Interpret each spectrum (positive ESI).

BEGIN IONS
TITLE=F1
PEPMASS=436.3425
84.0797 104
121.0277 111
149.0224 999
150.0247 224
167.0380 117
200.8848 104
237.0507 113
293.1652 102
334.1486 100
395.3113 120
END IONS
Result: Ion formula probably C26H46NO4+. Likely class: Benzene and substituted derivatives. Estimated probability 0.86. RT = 589 s.
Peak assignments: m/z 121.0277 C7H5O2+ | m/z 149.0224 C8H5O3+ | m/z 395.3113 C24H43O4+ loss of C2H3N

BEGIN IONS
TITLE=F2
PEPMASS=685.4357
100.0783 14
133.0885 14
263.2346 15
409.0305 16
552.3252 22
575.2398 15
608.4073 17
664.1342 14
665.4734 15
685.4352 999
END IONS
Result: The ion is C42H63NaO4P+. Another ion of the same compound would help confirm this. RT = 570 s

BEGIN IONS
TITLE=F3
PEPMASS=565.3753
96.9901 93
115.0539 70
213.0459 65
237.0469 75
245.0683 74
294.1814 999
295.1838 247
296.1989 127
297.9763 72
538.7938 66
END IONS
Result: Ion formula probably C36H50N2NaO2+. Another ion of the same compound would help confirm this. Estimated probability 0.81. RT = 377 s.
Peak assignments: m/z 115.0539 C9H7+ | m/z 294.1814 C18H25NNaO+

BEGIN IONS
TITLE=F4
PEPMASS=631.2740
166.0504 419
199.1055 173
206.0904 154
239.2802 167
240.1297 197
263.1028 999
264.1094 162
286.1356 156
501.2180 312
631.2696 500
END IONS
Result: Likely formula C26H42N6O10S ([M+H]+, ion C26H43N6O10S+). This scan alone may not settle the call. Estimated probability 0.80. RT = 141 s.
Peak assignments: m/z 166.0504 C8H8NO3+ | m/z 240.1297 C6H18N5O5+ | m/z 631.2696 C26H43N6O10S+ precursor
Chance of each structure for C26H42N6O10S [M+H]+: 0.17 CS(=O)CCC(NC(=O)C1CCCN1C(=O)C(CCC(=O)O)NC(=O)C(CCCCN)NC(=O)C1CCC(=O)N1)C(=O)O (in silico) | 0.83 something else

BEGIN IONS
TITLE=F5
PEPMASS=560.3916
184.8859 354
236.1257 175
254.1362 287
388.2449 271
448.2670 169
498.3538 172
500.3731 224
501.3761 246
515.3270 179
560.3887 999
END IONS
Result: Likely formula C31H55NO6 ([M+Na]+, ion C31H55NNaO6+). This scan alone may not settle the call. Estimated probability 0.78. RT = 585 s.
Peak assignments: m/z 388.2449 C21H35NNaO4+ | m/z 448.2670 C23H39NNaO6+

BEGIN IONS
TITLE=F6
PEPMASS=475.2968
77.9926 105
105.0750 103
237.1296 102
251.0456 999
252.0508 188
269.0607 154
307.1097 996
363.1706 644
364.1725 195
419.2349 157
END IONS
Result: Ion formula probably C28H44O4P+. Estimated probability 0.55. RT = 507 s.
Peak assignments: m/z 251.0456 C12H12O4P+ | m/z 307.1097 C16H20O4P+ | m/z 363.1706 C20H28O4P+ | m/z 419.2349 C24H36O4P+ loss of C4H8
Chance of each structure for C28H43O4P [M+H]+: 0.22 CC(C)(C)CC(C)(C)c1ccc(OP(=O)(O)Oc2ccc(C(C)(C)CC(C)(C)C)cc2)cc1 | 0.04 bis(4-octylphenyl) hydrogen phosphate, CCCCCCCCc1ccc(OP(=O)(O)Oc2ccc(CCCCCCCC)cc2)cc1 | 0.74 something else

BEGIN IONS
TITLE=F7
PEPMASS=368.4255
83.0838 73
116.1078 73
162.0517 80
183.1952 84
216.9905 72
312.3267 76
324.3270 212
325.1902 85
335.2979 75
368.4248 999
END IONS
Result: Ion formula probably C25H54N+. RT = 667 s

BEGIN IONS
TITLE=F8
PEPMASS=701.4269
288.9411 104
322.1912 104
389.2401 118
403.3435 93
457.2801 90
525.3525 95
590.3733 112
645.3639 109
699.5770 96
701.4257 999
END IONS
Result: Ion formula probably C40H61O10+. This scan alone may not settle the call. RT = 654 s

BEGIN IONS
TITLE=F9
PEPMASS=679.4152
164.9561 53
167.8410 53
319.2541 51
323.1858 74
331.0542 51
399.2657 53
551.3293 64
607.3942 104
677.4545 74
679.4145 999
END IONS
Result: Ion formula probably C39H60NaO8+. Another ion of the same compound would help confirm this. RT = 513 s

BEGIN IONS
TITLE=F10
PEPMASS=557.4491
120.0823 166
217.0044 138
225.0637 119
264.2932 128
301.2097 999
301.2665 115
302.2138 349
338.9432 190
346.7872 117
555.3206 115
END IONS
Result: Ion formula probably C31H61N2O6+. This scan alone may not settle the call. RT = 541 s

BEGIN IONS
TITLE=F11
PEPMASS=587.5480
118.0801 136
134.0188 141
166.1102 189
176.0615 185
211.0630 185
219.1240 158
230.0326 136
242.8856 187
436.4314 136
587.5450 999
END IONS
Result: Ion formula probably C36H72N2NaO2+. Another ion of the same compound would help confirm this. RT = 617 s

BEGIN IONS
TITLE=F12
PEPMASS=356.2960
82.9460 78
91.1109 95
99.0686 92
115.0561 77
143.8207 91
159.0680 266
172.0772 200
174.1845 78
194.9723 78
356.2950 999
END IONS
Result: The ion is C24H38NO+. This scan alone may not settle the call. RT = 523 s

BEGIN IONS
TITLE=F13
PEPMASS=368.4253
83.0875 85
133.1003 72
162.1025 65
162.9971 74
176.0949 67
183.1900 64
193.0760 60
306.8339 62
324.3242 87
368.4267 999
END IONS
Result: Ion formula probably C25H54N+. RT = 699 s

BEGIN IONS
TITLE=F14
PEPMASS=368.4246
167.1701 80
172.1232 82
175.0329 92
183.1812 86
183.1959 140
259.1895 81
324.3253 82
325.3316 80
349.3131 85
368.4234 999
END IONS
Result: Ion formula probably C25H54N+. RT = 636 s

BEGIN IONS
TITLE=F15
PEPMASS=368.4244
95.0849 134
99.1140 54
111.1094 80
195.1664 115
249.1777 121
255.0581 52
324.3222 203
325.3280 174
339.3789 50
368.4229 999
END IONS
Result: Ion formula probably C25H54N+. RT = 542 s

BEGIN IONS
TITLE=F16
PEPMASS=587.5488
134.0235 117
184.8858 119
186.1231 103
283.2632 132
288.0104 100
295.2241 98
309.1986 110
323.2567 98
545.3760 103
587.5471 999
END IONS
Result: Ion formula probably C36H72N2NaO2+. Another ion of the same compound would help confirm this. RT = 658 s

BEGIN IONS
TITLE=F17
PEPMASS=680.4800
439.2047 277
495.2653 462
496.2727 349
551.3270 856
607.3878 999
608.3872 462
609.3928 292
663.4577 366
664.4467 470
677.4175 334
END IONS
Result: Ion formula probably C42H67NO4P+. Estimated probability 0.58. RT = 572 s.
Peak assignments: m/z 439.2047 C26H32O4P+ | m/z 495.2653 C30H40O4P+ | m/z 551.3270 C34H48O4P+ | m/z 607.3878 C38H56O4P+ loss of C4H11N | m/z 608.3872 C37H55NO4P+ loss of C5H12 | m/z 664.4467 C41H63NO4P+ loss of CH4

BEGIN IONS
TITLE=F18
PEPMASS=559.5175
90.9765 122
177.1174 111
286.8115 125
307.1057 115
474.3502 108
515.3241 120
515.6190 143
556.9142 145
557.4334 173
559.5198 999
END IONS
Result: Ion formula probably C34H68N2NaO2+. Another ion of the same compound would help confirm this. RT = 628 s

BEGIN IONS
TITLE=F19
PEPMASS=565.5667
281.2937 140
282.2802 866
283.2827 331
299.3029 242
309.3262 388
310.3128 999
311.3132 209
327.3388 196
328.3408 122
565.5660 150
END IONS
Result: Ion formula probably C36H73N2O2+. RT = 631 s

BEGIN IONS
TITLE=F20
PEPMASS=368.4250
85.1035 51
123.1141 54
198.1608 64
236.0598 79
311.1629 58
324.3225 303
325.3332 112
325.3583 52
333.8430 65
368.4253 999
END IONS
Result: Ion formula probably C25H54N+. This scan alone may not settle the call. RT = 572 s

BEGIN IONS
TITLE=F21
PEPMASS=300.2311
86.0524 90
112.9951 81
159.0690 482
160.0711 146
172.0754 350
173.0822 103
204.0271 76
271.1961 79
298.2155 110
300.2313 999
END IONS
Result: Ion formula probably C20H30NO+. RT = 422 s

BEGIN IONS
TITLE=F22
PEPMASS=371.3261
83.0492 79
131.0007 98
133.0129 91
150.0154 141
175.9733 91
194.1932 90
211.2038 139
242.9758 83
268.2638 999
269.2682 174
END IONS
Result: Ion formula probably C21H43N2O3+. Estimated probability 0.78. RT = 365 s.
Peak assignments: m/z 83.0492 C5H7O+ | m/z 211.2038 C14H27O+ | m/z 268.2638 C17H34NO+

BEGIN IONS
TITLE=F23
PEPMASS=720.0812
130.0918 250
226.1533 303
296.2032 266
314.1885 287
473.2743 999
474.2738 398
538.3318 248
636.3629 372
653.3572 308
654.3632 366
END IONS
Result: Unknown. RT = 291 s

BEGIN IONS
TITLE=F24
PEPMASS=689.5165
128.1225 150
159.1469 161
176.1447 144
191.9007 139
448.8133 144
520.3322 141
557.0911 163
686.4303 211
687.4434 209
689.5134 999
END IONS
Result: Ion formula probably C38H74O8P+. This scan alone may not settle the call. Some main peaks are unassigned, so the spectrum may be mixed. RT = 601 s

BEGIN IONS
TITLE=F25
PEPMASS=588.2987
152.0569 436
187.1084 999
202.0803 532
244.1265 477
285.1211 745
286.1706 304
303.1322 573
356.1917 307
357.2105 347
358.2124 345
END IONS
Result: Likely formula C24H41N7O10 ([M+H]+, ion C24H42N7O10+). This scan alone may not settle the call. Estimated probability 0.75. RT = 151 s.
Peak assignments: m/z 152.0569 C5H6N5O+ | m/z 187.1084 C8H15N2O3+ | m/z 286.1706 C8H24N5O6+ | m/z 358.2124 C20H28N3O3+

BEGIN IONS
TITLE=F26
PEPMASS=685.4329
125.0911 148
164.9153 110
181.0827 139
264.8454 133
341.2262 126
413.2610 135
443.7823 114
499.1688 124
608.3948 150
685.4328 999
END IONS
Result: Ion formula probably C42H63NaO4P+. Another ion of the same compound would help confirm this. RT = 513 s

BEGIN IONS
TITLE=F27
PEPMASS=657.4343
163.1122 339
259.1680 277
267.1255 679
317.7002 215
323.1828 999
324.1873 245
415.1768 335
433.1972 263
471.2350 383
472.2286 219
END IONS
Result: Ion formula probably C39H61O8+. This scan alone may not settle the call. RT = 513 s

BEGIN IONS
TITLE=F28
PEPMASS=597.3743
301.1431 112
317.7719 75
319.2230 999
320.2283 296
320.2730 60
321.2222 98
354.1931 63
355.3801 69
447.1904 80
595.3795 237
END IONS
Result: Unknown. RT = 446 s

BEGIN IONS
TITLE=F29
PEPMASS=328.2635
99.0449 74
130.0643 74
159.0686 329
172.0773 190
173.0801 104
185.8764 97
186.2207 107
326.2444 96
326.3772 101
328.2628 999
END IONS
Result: Likely formula C22H33NO ([M+H]+, ion C22H34NO+). RT = 471 s

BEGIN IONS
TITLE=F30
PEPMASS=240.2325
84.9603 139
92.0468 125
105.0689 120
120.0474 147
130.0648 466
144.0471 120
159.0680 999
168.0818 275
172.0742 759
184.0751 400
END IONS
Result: Unassigned. RT = 330 s

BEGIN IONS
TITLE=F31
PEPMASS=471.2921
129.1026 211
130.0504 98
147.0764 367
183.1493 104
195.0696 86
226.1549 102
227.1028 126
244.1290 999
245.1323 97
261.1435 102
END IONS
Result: Likely formula C21H38N6O6 ([M+H]+, ion C21H39N6O6+). This scan alone may not settle the call. Estimated probability 0.78. RT = 38 s.
Peak assignments: m/z 129.1026 C6H13N2O+ | m/z 130.0504 C5H8NO3+ | m/z 147.0764 C5H11N2O3+ | m/z 183.1493 C10H19N2O+ | m/z 226.1549 C11H20N3O2+ | m/z 244.1290 C10H18N3O4+ | m/z 261.1435 C11H21N2O5+
Chance of each structure for C21H38N6O6 [M+H]+: 0.13 CC(C)C(NC(=O)C(N)CCCCN)C(=O)N1CCCC1C(=O)NC(CCC(N)=O)C(=O)O (in silico) | 0.87 something else

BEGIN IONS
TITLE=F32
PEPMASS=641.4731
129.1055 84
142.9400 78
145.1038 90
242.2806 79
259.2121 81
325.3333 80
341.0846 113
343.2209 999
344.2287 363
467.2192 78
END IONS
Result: Ion formula probably C38H66NaO6+. RT = 432 s.
Peak assignments: m/z 343.2209 C20H32NaO3+

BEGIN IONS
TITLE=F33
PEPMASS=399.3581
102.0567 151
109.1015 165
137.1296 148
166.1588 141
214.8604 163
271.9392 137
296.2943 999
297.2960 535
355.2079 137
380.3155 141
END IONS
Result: Likely formula C23H46N2O3 ([M+H]+, ion C23H47N2O3+). Some main peaks are unassigned, so the spectrum may be mixed. RT = 405 s

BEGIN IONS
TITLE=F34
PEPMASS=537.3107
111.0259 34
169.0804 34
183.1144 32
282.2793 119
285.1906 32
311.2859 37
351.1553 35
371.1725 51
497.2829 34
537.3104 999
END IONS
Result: Ion formula probably C31H47NaO4P+. Another ion of the same compound would help confirm this. RT = 575 s

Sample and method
Species named by the depositors: Homo sapiens
Mass spectrometer: maXis
Preparation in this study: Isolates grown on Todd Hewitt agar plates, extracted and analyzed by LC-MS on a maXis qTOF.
Medium: Todd Hewitt agar
Material: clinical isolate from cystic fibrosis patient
Title: CF Strains Todd Hewitt Agar
Accession: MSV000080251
